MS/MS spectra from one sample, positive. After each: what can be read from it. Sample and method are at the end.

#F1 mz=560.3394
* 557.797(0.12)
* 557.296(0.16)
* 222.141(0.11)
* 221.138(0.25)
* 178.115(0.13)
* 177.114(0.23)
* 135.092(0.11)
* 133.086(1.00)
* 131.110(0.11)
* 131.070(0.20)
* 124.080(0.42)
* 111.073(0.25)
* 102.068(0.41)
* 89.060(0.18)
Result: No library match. Formula: undetermined. Low-mass fragments fit 89.060 C4H9O2+. Commonly read as 89.060 (polyethylene glycol unit), though other structures fit. Retention time: 4.0 min.

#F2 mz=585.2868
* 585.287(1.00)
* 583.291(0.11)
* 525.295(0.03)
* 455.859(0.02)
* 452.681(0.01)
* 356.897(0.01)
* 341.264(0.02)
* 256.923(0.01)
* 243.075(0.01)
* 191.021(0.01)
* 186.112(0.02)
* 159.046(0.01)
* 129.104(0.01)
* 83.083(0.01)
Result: Composition C24H50KO13+; not identified further. This ion alone may not settle the call. Retention time: 3.3 min.

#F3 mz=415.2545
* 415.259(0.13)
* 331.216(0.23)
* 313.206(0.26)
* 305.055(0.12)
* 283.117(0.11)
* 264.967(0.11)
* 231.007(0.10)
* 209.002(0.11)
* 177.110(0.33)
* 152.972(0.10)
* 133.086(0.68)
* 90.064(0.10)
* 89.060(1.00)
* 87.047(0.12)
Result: [M+H]+ of C18H38O10, probably Nonaethylene glycol, OCCOCCOCCOCCOCCOCCOCCOCCOCCO. Likely class: Organooxygen compounds. Estimated probability 0.81. Retention time: 3.0 min.
Annotated peaks: 89.060 = C4H9O2+ (piece *CCOCCO); 415.259 = precursor
Candidates for C18H38O10 [M+H]+, with the chance of each: Nonaethylene glycol, OCCOCCOCCOCCOCCOCCOCCOCCOCCO (0.81); OCCOCCOCCOCC(COCCO)COCCOCCOCCO (0.04); not listed (0.15)

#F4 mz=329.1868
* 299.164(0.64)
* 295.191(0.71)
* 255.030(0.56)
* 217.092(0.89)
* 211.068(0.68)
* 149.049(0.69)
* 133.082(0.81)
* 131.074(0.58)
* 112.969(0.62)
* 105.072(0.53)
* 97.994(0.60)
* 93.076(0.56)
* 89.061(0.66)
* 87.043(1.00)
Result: Ion formula probably C19H25N2O3+. Some main peaks are unassigned, so the spectrum may be mixed. Retention time: 3.4 min.

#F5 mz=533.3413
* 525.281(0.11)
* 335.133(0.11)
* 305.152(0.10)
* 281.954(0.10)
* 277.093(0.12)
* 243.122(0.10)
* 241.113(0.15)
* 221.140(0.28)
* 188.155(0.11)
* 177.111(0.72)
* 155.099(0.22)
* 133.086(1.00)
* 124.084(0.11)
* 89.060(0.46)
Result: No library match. Formula: undetermined. Low-mass fragments fit 89.060 C4H9O2+. Commonly read as 89.060 (polyethylene glycol unit), though other structures fit. Retention time: 4.0 min.

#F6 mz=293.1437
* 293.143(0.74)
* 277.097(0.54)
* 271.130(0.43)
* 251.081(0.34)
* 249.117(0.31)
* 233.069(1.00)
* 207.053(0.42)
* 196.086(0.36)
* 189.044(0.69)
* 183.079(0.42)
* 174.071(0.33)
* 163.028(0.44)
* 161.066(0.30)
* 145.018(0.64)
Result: Reads as calcium adduct ion (CaC15H25O3+). Estimated probability 0.55. Retention time: 3.3 min.

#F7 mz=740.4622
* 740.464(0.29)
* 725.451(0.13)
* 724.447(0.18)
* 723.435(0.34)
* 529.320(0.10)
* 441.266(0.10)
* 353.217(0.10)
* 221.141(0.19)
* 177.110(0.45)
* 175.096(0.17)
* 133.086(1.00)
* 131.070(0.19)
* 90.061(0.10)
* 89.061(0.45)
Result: Tentatively HO-PEG16-OH, OCCOCCOCCOCCOCCOCCOCCOCCOCCOCCOCCOCCOCCOCCOCCOCCO (C32H66O17, [M+NH4]+). Estimated probability 0.64. Retention time: 3.6 min.
Annotated peaks: 89.061 = C4H9O2+; 131.070 = C6H11O3+; 175.096 = C8H15O4+; 353.217 = C16H33O8+; 723.435 = C32H67O17+ loss of NH3; 740.464 = precursor
Candidates for C32H66O17 [M+NH4]+, with the chance of each: HO-PEG16-OH, OCCOCCOCCOCCOCCOCCOCCOCCOCCOCCOCCOCCOCCOCCOCCOCCO (0.64); not listed (0.36)

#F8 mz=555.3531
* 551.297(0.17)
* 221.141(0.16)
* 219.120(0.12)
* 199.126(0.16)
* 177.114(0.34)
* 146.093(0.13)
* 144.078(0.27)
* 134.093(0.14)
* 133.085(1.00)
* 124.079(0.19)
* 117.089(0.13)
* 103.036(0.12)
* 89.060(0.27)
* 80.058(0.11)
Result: Ion formula probably C30H51O9+. Estimated probability 0.54. Retention time: 4.0 min.
Annotated peaks: 89.060 = C4H9O2+

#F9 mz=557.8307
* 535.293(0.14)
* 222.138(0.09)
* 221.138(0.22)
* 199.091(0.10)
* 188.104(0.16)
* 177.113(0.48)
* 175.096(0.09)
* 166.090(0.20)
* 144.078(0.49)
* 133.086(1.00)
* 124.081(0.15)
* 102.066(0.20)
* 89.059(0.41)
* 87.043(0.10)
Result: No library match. Formula: undetermined. Low-mass fragments fit 89.059 C4H9O2+, 87.043 C4H7O2+. Commonly read as 89.059 (polyethylene glycol unit), though other structures fit. Retention time: 4.0 min.

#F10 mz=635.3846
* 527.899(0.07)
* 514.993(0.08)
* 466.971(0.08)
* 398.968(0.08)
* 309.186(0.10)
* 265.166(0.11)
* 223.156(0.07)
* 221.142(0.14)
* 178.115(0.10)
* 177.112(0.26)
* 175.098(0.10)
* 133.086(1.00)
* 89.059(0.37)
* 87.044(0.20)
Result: [M+H]+ of C28H58O15, probably HO-PEG14-OH, OCCOCCOCCOCCOCCOCCOCCOCCOCCOCCOCCOCCOCCOCCO. Likely class: Organooxygen compounds. Estimated probability 0.85. Retention time: 3.4 min.
Annotated peaks: 87.044 = C4H7O2+; 89.059 = C4H9O2+ (piece *CCOCCO); 175.098 = C8H15O4+; 265.166 = C12H25O6+ (piece *CCOCCOCCOCCOCCOCCO); 309.186 = C21H25O2+
Candidates for C28H58O15 [M+H]+, with the chance of each: HO-PEG14-OH, OCCOCCOCCOCCOCCOCCOCCOCCOCCOCCOCCOCCOCCOCCO (0.85); not listed (0.15)

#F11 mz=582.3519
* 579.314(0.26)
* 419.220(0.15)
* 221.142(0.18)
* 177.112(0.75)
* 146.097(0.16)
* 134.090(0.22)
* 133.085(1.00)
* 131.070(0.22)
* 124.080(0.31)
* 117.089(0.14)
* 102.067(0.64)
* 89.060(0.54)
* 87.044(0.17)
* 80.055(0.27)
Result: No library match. Formula: undetermined. Low-mass fragments fit 146.097 C10H12N+, 89.060 C4H9O2+, 87.044 C4H7O2+. Commonly read as 89.060 (polyethylene glycol unit), though other structures fit. Retention time: 4.1 min.

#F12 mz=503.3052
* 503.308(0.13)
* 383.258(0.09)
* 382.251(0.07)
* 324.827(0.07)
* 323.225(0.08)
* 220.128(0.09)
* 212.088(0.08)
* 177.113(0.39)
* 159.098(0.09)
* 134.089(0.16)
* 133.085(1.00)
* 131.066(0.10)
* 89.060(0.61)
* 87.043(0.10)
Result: [M+H]+ of C22H46O12, probably undecaethylene glycol, OCCOCCOCCOCCOCCOCCOCCOCCOCCOCCOCCO. Likely class: Organooxygen compounds. Estimated probability 0.85. Retention time: 3.2 min.
Annotated peaks: 87.043 = C4H7O2+; 89.060 = C4H9O2+ (piece *CCOCCO); 503.308 = precursor
Candidates for C22H46O12 [M+H]+, with the chance of each: undecaethylene glycol, OCCOCCOCCOCCOCCOCCOCCOCCOCCOCCOCCO (0.85); not listed (0.15)

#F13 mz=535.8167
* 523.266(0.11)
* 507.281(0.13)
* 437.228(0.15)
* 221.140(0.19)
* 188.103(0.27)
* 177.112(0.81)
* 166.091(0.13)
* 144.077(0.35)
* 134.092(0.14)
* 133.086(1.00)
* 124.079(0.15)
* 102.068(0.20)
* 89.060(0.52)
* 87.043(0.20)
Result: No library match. Formula: undetermined. Low-mass fragments fit 89.060 C4H9O2+, 87.043 C4H7O2+. Commonly read as 89.060 (polyethylene glycol unit), though other structures fit. Retention time: 3.9 min.

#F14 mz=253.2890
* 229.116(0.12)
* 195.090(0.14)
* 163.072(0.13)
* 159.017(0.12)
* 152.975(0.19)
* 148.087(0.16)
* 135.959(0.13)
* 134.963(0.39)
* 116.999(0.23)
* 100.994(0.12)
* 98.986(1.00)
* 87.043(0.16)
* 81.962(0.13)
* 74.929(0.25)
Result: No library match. Formula: undetermined. Retention time: 3.7 min.

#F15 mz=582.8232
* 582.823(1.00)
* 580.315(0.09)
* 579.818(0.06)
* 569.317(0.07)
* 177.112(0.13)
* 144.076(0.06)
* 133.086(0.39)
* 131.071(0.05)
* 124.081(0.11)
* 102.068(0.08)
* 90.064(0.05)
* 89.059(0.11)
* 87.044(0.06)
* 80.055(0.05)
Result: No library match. Formula: undetermined. Low-mass fragments fit 89.059 C4H9O2+, 87.044 C4H7O2+. Commonly read as 89.059 (polyethylene glycol unit), though other structures fit. Retention time: 4.1 min.

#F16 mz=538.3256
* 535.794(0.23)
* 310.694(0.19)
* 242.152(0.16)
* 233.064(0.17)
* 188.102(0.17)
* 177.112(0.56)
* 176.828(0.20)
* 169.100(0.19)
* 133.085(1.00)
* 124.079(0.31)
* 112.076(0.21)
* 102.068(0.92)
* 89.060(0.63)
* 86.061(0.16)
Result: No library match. Formula: undetermined. Low-mass fragments fit 89.060 C4H9O2+, 86.061 C4H8NO+. Commonly read as 89.060 (polyethylene glycol unit), though other structures fit. Retention time: 4.0 min.

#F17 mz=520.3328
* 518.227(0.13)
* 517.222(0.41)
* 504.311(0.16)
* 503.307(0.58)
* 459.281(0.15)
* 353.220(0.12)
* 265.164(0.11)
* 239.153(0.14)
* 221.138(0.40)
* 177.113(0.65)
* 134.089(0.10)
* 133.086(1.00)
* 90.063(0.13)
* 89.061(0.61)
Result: [M+NH4]+ of C22H46O12, probably undecaethylene glycol, OCCOCCOCCOCCOCCOCCOCCOCCOCCOCCOCCO. A better scan would help confirm this. Estimated probability 0.90. Retention time: 3.2 min.
Annotated peaks: 89.061 = C4H9O2+ (piece *CCOCCO); 265.164 = C12H25O6+ (piece *CCOCCOCCOCCOCCOCCO); 459.281 = C20H43O11+ (piece *OCCOCCOCCOCCOCCOCCOCCOCCOCCOCCO); 503.307 = C22H47O12+ loss of NH3
Candidates for C22H46O12 [M+NH4]+, with the chance of each: undecaethylene glycol, OCCOCCOCCOCCOCCOCCOCCOCCOCCOCCOCCO (0.90); not listed (0.10)

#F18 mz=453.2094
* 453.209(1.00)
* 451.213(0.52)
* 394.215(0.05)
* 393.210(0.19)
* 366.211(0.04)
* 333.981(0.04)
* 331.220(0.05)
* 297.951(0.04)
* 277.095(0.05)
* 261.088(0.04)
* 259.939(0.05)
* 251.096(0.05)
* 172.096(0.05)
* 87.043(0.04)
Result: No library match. Formula: undetermined. Low-mass fragments fit 87.043 C4H7O2+. Retention time: 3.0 min.

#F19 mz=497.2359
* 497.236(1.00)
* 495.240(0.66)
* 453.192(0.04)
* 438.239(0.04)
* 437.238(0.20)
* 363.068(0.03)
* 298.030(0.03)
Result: Ion formula probably C20H42KO11+. This ion alone may not settle the call. Retention time: 3.1 min.

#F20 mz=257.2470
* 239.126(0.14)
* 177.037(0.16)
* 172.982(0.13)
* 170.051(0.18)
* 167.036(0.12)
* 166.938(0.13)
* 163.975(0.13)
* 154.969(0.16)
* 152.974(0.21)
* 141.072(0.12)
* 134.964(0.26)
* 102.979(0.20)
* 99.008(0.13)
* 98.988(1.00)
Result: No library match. Formula: undetermined. Retention time: 3.8 min.

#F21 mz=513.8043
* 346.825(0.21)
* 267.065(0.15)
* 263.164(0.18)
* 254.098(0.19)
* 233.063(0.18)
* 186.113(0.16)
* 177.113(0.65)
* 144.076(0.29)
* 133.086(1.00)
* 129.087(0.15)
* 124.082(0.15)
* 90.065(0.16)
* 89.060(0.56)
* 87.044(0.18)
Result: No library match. Formula: undetermined. Low-mass fragments fit 89.060 C4H9O2+, 87.044 C4H7O2+. Commonly read as 89.060 (polyethylene glycol unit), though other structures fit. Retention time: 3.9 min.

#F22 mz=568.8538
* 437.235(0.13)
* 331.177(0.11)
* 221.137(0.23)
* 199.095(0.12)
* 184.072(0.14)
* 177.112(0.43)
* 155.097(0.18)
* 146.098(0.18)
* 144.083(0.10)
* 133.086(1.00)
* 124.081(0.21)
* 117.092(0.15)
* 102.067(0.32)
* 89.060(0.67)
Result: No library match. Formula: undetermined. Low-mass fragments fit 89.060 C4H9O2+. Commonly read as 89.060 (polyethylene glycol unit), though other structures fit. Retention time: 4.0 min.

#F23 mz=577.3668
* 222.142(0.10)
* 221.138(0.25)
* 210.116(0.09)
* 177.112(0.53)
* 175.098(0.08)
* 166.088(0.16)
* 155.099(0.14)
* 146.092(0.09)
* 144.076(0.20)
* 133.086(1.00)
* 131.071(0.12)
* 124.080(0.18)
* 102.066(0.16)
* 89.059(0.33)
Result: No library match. Formula: undetermined. Low-mass fragments fit 89.059 C4H9O2+. Commonly read as 89.059 (polyethylene glycol unit), though other structures fit. Retention time: 4.0 min.

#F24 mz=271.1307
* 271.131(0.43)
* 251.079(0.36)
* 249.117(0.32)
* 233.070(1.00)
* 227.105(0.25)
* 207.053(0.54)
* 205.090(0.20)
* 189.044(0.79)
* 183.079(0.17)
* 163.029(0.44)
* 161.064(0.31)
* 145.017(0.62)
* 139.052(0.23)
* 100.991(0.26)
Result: Reads as calcium adduct ion (CaC9H24N2O3Na+). Estimated probability 0.55. Retention time: 3.2 min.

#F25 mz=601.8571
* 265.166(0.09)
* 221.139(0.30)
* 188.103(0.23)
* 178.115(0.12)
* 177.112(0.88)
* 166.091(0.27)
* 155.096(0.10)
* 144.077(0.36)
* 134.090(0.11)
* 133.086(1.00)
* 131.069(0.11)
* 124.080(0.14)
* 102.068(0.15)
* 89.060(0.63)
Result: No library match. Formula: undetermined. Low-mass fragments fit 89.060 C4H9O2+. Commonly read as 89.060 (polyethylene glycol unit), though other structures fit. Retention time: 4.1 min.

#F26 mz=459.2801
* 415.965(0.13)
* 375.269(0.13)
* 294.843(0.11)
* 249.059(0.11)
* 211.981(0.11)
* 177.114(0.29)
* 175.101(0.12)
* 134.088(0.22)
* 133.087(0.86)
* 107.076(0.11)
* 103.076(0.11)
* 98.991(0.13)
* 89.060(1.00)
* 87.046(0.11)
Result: [M+H]+ of C20H42O11, probably decaethylene glycol, OCCOCCOCCOCCOCCOCCOCCOCCOCCOCCO. Estimated probability 0.81. Retention time: 3.1 min.
Annotated peaks: 87.046 = C4H7O2+; 89.060 = C4H9O2+ (piece *CCOCCO); 103.076 = C5H11O2+; 249.059 = C9H13O8+
Candidates for C20H42O11 [M+H]+, with the chance of each: decaethylene glycol, OCCOCCOCCOCCOCCOCCOCCOCCOCCOCCO (0.81); not listed (0.19)

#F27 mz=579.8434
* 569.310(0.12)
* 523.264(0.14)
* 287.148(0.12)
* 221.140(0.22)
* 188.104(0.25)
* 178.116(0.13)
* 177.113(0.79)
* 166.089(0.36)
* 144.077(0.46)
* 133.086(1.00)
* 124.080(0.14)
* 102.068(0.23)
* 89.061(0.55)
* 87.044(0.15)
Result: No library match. Formula: undetermined. Low-mass fragments fit 89.061 C4H9O2+, 87.044 C4H7O2+. Commonly read as 89.061 (polyethylene glycol unit), though other structures fit. Retention time: 4.0 min.

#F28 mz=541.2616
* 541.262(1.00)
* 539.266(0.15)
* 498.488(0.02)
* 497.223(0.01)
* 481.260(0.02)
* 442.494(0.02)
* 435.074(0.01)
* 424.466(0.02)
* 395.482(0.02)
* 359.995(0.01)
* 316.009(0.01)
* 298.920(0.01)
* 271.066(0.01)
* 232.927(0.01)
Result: Composition C22H46KO12+; not identified further. This ion alone may not settle the call. Retention time: 3.2 min.

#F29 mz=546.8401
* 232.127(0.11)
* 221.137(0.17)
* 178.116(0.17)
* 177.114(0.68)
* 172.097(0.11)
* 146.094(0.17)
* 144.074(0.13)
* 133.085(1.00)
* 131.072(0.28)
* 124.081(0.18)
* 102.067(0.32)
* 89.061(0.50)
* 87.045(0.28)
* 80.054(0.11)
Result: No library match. Formula: undetermined. Low-mass fragments fit 89.061 C4H9O2+, 87.045 C4H7O2+. Commonly read as 89.061 (polyethylene glycol unit), though other structures fit. Retention time: 4.0 min.

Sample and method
Species: Homo sapiens
Acquired on: maXis (Bruker Daltonics maXis series)
Preparation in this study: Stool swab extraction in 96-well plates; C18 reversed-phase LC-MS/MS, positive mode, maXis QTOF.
Material: human stool
Dose: dilution factor 1000
Project: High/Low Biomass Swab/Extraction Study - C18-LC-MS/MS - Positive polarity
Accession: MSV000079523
